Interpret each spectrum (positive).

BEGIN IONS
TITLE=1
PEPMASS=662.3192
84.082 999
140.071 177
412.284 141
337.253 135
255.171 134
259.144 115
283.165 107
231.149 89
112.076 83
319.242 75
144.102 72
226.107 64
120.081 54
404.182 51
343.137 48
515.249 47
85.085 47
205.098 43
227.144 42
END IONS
Tentative composition C35H44N5O8+. Likely class: Carboxylic acids and derivatives. Retention time: 8.0 min.
Peak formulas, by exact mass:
  404.182: C20H26N3O6+
  337.253: C24H33O+
  319.242: C24H31+
  255.171: C13H23N2O3+
  231.149: C14H19N2O+
  227.144: C16H19O+
  205.098: C11H13N2O2+
  144.102: C7H14NO2+
  140.071: C7H10NO2+
  120.081: C8H10N+
  112.076: C6H10NO+
  84.082: C5H10N+

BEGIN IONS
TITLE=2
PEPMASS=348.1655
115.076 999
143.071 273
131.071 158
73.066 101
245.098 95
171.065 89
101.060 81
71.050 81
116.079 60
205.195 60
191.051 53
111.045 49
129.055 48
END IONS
Tentative composition C15H26NO8+. Retention time: 8.0 min.
Peak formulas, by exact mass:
  171.065: C8H11O4+
  131.071: C6H11O3+
  129.055: C6H9O3+
  115.076: C6H11O2+
  111.045: C6H7O2+
  101.060: C5H9O2+
  73.066: C4H9O+
  71.050: C4H7O+

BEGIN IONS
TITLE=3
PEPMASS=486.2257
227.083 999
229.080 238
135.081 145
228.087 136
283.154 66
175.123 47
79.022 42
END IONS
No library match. Candidate ion formulas, none certain: C22H36N3O7S+ (97% of fragment height). By mass alone: 135.081 C9H11O+. Retention time: 8.0 min.

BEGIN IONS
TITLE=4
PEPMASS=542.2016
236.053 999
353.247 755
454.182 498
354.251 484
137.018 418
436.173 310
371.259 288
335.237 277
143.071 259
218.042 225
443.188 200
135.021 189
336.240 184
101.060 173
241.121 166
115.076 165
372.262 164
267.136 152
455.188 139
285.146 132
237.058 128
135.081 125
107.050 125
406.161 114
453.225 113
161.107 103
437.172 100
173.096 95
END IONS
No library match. No formula scored well. By mass alone: 161.107 C10H13N2+, 135.081 C9H11O+, 115.076 C6H11O2+, 107.050 C7H7O+, 101.060 C5H9O2+. Retention time: 8.0 min.

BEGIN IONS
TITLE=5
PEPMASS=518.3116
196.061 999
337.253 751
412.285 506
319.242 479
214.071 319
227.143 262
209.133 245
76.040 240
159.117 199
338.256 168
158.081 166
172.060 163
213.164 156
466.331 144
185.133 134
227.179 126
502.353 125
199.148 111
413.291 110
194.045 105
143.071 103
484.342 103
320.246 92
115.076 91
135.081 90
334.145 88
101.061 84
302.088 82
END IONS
Tentative composition C29H44NO7+. Retention time: 8.0 min.
Peak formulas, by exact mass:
  412.285: C26H38NO3+
  337.253: C24H33O+
  319.242: C24H31+
  227.143: C16H19O+
  214.071: C9H12NO5+
  213.164: C16H21+
  209.133: C16H17+
  199.148: C15H19+
  196.061: C9H10NO4+
  194.045: C9H8NO4+
  185.133: C14H17+
  172.060: C7H10NO4+
  159.117: C12H15+
  158.081: C7H12NO3+
  135.081: C9H11O+
  115.076: C6H11O2+
  101.061: C5H9O2+
  76.040: C2H6NO2+

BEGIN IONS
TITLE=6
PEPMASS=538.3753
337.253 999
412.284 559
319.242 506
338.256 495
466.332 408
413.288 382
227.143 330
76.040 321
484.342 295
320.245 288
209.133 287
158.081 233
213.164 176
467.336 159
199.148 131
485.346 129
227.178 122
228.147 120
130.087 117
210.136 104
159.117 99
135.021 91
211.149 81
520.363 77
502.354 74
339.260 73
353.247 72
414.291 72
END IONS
C30H52NO7+; most likely C30H51NO7 as [M+H]+. No structure assigned. Likely class: Steroids and steroid derivatives. Retention time: 8.0 min.
Peak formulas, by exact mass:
  520.363: C30H50NO6+ (H2O lost)
  502.354: C30H48NO5+ (2 H2O lost)
  466.332: C30H44NO3+ (H8O4 lost)
  412.284: C23H40O6+•
  320.245: C16H34NO5+
  227.143: C16H19O+
  213.164: C16H21+
  211.149: C16H19+
  209.133: C16H17+
  199.148: C15H19+
  159.117: C12H15+
  158.081: C7H12NO3+
  130.087: C6H12NO2+
  76.040: C2H6NO2+

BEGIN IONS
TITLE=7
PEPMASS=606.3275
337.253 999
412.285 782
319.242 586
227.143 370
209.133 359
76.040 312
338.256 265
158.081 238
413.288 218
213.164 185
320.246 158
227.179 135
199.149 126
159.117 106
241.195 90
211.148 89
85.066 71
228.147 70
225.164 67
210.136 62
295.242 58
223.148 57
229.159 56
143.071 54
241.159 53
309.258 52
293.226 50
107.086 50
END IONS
Tentative composition C32H48NO10+. Retention time: 8.1 min.
Peak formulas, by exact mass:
  412.285: C26H38NO3+
  337.253: C24H33O+
  319.242: C24H31+
  309.258: C23H33+
  295.242: C22H31+
  241.195: C18H25+
  241.159: C17H21O+
  229.159: C16H21O+
  227.143: C16H19O+
  225.164: C17H21+
  223.148: C17H19+
  213.164: C16H21+
  211.148: C16H19+
  209.133: C16H17+
  199.149: C15H19+
  159.117: C12H15+
  158.081: C7H12NO3+
  107.086: C8H11+
  85.066: C5H9O+
  76.040: C2H6NO2+

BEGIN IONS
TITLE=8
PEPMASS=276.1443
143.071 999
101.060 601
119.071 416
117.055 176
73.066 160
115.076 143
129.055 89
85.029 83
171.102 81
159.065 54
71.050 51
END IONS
C12H22NO6+; most likely C12H18O6 as [M+NH4]+. No structure assigned. Retention time: 8.1 min.
Peak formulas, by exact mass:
  171.102: C9H15O3+
  159.065: C7H11O4+
  129.055: C6H9O3+
  119.071: C5H11O3+
  117.055: C5H9O3+
  115.076: C6H11O2+
  101.060: C5H9O2+
  85.029: C4H5O2+
  73.066: C4H9O+
  71.050: C4H7O+

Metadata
Sample origin: Fusarium fujikuroi
Acquired on: Q Exactive
Sample: medium: high-nitrogen ICI medium (60 mM NH4NO3); treatment: conditioned medium of R. solanacearum GMI1000 (ralsolamycin producer); material: culture extract
Dataset: Fusarium
MassIVE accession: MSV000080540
